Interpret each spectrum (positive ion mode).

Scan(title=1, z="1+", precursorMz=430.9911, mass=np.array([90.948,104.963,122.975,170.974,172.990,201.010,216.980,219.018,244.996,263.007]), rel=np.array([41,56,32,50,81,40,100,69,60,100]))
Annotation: Formula candidates: C9H12N4O12PS+ 0.15. Retention 0.7 min.

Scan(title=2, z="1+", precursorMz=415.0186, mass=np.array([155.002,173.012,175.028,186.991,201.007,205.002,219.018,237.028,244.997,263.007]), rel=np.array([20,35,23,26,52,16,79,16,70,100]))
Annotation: Reads as metal adduct ion. Retention 0.7 min.

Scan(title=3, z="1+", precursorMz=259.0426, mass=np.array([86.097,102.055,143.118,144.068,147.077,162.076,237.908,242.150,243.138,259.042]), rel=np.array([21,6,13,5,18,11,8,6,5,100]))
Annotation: Unknown. Retention 0.6 min.

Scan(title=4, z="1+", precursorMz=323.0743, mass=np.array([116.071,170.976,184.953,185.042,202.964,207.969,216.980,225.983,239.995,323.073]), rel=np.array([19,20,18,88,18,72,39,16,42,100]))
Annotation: Ion C13H16NaO8+, likely [M+Na]+ of C13H16O8; structure open. Much of the strong signal is not assigned to this ion. Retention 0.7 min.

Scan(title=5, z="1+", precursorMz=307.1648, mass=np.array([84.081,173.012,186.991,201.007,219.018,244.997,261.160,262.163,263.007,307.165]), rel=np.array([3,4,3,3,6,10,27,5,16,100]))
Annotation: Likely calcium adduct ion: CaC10H27N4O4+. Retention 0.7 min.

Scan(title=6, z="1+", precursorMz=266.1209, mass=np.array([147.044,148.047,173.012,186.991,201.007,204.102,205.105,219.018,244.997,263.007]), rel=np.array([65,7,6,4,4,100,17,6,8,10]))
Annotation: Formula candidates: C14H20NO2S+ 0.51. If right, neutral C14H19NO2S, [M+H]+. If C14H20NO2S+: main product ions: 204.102 C12H14NO2+, 147.044 C9H7O2+. Retention 0.7 min.

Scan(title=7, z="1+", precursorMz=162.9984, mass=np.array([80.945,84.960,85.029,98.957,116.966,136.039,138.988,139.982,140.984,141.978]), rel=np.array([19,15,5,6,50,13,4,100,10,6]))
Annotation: Reads as inorganic or metal-containing ion. Retention 0.6 min.

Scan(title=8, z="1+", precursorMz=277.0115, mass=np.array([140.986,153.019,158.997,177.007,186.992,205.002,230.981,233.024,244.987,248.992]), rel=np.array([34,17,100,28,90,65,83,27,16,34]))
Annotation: Formula candidates: C6H12N2NaO5P2+ 0.09. Retention 0.7 min.

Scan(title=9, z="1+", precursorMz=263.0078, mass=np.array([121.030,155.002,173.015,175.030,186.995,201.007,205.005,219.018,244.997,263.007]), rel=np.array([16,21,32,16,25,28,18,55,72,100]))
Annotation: Likely iron adduct ion: FeC5H11N4O5+. Retention 0.7 min.

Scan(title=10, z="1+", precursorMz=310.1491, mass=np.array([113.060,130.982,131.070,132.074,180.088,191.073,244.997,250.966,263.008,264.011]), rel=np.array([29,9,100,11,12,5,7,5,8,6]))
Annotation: Tentative composition C12H24NO8+. This scan alone may not settle the call. Retention 0.6 min.
Peaks:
113.060 = C6H9O2+
131.070 = C6H11O3+

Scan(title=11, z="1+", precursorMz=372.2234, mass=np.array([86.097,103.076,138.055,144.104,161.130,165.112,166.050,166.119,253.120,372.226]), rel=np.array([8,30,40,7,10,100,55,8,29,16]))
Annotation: By mass alone: 165.112 C7H17O4+, 138.055 C7H8NO2+, 86.097 C5H12N+. Retention 0.6 min.

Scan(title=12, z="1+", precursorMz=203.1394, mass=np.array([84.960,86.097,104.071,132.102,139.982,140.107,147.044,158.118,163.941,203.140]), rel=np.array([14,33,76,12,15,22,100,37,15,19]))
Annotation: Ion C9H19N2O3+, likely [M+H]+ of C9H18N2O3; structure open. Retention 0.6 min.
Peaks:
86.097 = C5H12N+
104.071 = C4H10NO2+
132.102 = C6H14NO2+
140.107 = C8H14NO+
158.118 = C8H16NO2+
203.140 = precursor

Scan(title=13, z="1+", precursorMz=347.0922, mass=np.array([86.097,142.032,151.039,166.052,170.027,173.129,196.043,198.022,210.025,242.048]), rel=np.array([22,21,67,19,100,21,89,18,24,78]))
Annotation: Ion C13H19N2O7S+, likely [M+H]+ of C13H18N2O7S; structure open. This scan alone may not settle the call. Retention 0.6 min.
Peaks:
86.097 = C5H12N+
142.032 = C6H8NOS+
151.039 = C8H7O3+
166.052 = C11H6N2+•
170.027 = C7H8NO2S+
196.043 = C9H10NO2S+
198.022 = C8H8NO3S+
242.048 = C10H12NO4S+

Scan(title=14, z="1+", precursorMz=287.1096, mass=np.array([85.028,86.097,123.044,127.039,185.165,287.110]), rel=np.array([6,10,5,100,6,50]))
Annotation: By mass alone: 86.097 C5H12N+, 85.028 C4H5O2+. Retention 0.5 min.

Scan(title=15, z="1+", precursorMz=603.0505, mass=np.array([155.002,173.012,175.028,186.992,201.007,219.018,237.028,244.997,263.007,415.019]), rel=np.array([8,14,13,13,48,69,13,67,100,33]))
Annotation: Formula candidates: C24H21NaO15P+ 0.15; C19H25O18P2+ 0.08. Retention 0.7 min.

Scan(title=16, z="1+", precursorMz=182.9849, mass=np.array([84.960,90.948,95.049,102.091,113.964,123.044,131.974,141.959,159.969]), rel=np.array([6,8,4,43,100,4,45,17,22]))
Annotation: Reads as inorganic or metal-containing ion. Retention 0.5 min.

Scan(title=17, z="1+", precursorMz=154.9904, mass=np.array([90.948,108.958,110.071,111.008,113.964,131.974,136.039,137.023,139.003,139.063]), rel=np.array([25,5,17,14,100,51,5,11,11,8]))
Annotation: Reads as inorganic or metal-containing ion. Retention 0.6 min.

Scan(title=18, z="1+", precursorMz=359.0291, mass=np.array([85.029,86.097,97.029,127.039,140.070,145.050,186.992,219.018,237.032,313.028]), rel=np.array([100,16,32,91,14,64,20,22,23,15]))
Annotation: By mass alone: 127.039 C6H7O3+, 97.029 C5H5O2+, 86.097 C5H12N+, 85.029 C4H5O2+. Retention 0.6 min.

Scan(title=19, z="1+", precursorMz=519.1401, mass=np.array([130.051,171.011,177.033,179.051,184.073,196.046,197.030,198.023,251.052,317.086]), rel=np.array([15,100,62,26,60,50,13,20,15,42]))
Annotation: By mass alone: 130.051 C5H8NO3+. Retention 0.5 min.

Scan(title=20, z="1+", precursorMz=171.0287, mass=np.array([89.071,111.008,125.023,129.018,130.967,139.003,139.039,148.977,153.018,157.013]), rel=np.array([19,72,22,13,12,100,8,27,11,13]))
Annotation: Ion C7H7O5+, likely [M+H]+ of C7H6O5; structure open. Retention 0.7 min.
Peaks:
111.008 = C5H3O3+
125.023 = C6H5O3+
129.018 = C5H5O4+
153.018 = C7H5O4+
157.013 = C6H5O5+
Chance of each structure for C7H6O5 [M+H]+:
methyl 2-(2,5-dioxofuran-3-yl)acetate, COC(=O)CC1=CC(=O)OC1=O (35%)
not listed (65%)

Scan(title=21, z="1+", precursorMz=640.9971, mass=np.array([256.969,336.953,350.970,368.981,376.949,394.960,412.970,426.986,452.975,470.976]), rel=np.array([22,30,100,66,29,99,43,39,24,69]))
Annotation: Reads as inorganic or metal-containing ion. Retention 0.7 min.

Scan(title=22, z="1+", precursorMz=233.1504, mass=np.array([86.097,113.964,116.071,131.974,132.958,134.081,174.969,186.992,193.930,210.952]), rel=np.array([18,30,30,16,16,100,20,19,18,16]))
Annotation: Ion C10H21N2O4+, likely [M+H]+ of C10H20N2O4; structure open. Much of the strong signal is not assigned to this ion. Retention 0.5 min.

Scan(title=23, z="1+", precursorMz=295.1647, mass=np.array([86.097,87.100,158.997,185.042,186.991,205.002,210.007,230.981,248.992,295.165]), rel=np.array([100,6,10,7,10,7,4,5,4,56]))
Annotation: Tentative composition C15H23N2O4+. This scan alone may not settle the call. Retention 0.7 min.
Peaks:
86.097 = C5H12N+
295.165 = precursor
Chance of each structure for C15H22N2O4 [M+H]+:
H-Leu-Tyr-OH, CC(C)CC(N)C(=O)NC(Cc1ccc(O)cc1)C(=O)O (11%)
Ile-Tyr, CCC(C)C(N)C(=O)NC(Cc1ccc(O)cc1)C(=O)O (8%)
not listed (81%)

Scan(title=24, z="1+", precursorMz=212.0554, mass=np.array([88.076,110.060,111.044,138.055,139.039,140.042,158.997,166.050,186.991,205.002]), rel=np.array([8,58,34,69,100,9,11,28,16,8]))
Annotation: Likely DIMBOA, COc1ccc2c(c1)OC(O)C(=O)N2O (C9H9NO5, [M+H]+). Retention 0.6 min.
Peaks:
110.060 = C6H8NO+
111.044 = C6H7O2+
138.055 = C7H8NO2+
139.039 = C7H7O3+
166.050 = C8H8NO3+
Chance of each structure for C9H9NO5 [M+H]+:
DIMBOA, COc1ccc2c(c1)OC(O)C(=O)N2O (73%)
2,5-dihydroxy-7-methoxy-4H-1,4-benzoxazin-3-one, COc1cc(O)c2c(c1)OC(O)C(=O)N2 (3%)
not listed (24%)

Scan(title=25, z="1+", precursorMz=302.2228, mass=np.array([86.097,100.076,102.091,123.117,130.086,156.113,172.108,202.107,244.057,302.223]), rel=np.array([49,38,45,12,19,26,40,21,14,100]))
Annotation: By mass alone: 156.113 C7H14N3O+, 123.117 C9H15+, 102.091 C5H12NO+, 100.076 C5H10NO+, 86.097 C5H12N+. Retention 0.6 min.

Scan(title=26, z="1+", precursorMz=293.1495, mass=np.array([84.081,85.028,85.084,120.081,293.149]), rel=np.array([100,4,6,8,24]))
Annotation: Tentative composition C15H21N2O4+. Retention 0.6 min.
Peaks:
84.081 = C5H10N+
120.081 = C8H10N+
293.149 = precursor

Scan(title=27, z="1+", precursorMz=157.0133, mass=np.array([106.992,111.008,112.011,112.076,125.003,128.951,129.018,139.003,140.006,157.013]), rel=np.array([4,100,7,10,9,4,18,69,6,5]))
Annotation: Ion formula C6H5O5+; adduct and structure open. This scan alone may not settle the call. Retention 0.7 min.
Peaks:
111.008 = C5H3O3+
129.018 = C5H5O4+
157.013 = precursor
Chance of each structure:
Citric acid, O=C(O)CC(O)(CC(=O)O)C(=O)O as [M+H-2H2O]+ (30%)
2-(2,5-dioxofuran-3-yl)acetic acid, O=C(O)CC1=CC(=O)OC1=O as [M+H]+ (15%)
2,6-dioxo-3H-pyran-5-carboxylic acid, O=C1CC=C(C(=O)O)C(=O)O1 as [M+H]+ (8%)
O=C1C=C(C(=O)O)CC(=O)O1 as [M+H]+ (7%)
2-(3-hydroxy-5-oxofuran-2-ylidene)acetic acid, O=C(O)C=C1OC(=O)C=C1O as [M+H]+ (3%)
not listed (37%)

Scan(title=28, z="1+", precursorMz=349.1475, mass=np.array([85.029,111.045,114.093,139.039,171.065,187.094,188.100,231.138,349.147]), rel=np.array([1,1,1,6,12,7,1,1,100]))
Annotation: Ion C13H26NaO9+, likely [M+Na]+ of C13H26O9; structure open. Retention 0.6 min.
Peaks:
85.029 = C4H5O2+
139.039 = C7H7O3+
171.065 = C8H11O4+
187.094 = C7H16NaO4+
349.147 = precursor

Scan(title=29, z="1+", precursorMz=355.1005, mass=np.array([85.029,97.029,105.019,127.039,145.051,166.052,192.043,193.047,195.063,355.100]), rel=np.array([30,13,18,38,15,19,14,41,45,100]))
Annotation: Ion C14H20NaO9+, likely [M+Na]+ of C14H20O9; structure open. Retention 0.7 min.
Peaks:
85.029 = C4H5O2+
97.029 = C5H5O2+
127.039 = C6H7O3+
192.043 = C10H8O4+•
193.047 = C8H10NaO4+
195.063 = C8H12NaO4+
355.100 = precursor

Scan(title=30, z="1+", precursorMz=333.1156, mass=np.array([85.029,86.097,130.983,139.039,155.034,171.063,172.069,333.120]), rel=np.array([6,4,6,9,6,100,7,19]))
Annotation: Ion C12H22NaO9+, likely [M+Na]+ of C12H22O9; structure open. Retention 0.6 min.
Peaks:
85.029 = C4H5O2+
139.039 = C7H7O3+
155.034 = C7H7O4+
171.063 = C6H12NaO4+

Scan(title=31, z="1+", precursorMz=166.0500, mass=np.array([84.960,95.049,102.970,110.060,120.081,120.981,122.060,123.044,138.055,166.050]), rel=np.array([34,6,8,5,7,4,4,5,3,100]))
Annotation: Tentative composition C8H8NO3+. Possibly formed in the source. Retention 0.7 min.

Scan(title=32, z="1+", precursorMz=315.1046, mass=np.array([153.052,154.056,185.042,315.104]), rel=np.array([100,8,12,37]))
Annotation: Ion C12H20NaO8+, likely [M+Na]+ of C12H20O8; structure open. This scan alone may not settle the call. Retention 0.6 min.
Peaks:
153.052 = C6H10NaO3+
185.042 = C6H10NaO5+
315.104 = precursor

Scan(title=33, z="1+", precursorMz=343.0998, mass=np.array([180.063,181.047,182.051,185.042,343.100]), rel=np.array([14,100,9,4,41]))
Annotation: Tentative composition C13H20NaO9+. Retention 0.5 min.
Peaks:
181.047 = C7H10NaO4+
185.042 = C6H10NaO5+
343.100 = precursor

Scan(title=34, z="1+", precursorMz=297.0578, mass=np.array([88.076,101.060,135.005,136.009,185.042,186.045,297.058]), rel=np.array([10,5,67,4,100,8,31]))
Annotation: Tentative composition C11H14NaO8+. Retention 0.5 min.
Peaks:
101.060 = C5H9O2+
135.005 = C5H4NaO3+
185.042 = C6H10NaO5+
297.058 = precursor
Chance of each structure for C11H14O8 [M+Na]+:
O=C(OC1OC(CO)C(O)C(O)C1O)c1ccco1 (in silico) (13%)
Erigeroside, O=c1ccocc1OC1OC(CO)C(O)C(O)C1O (3%)
not listed (84%)

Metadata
Source: Zea mays with Bacillus subtilis
MS platform: Q-Exactive
Preparation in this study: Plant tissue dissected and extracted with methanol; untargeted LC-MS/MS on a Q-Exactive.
Material: corn plant tissue
Extract: methanol
Treatment: Bacillus subtilis inoculation
Title: Corn-Bacillus Interaction V
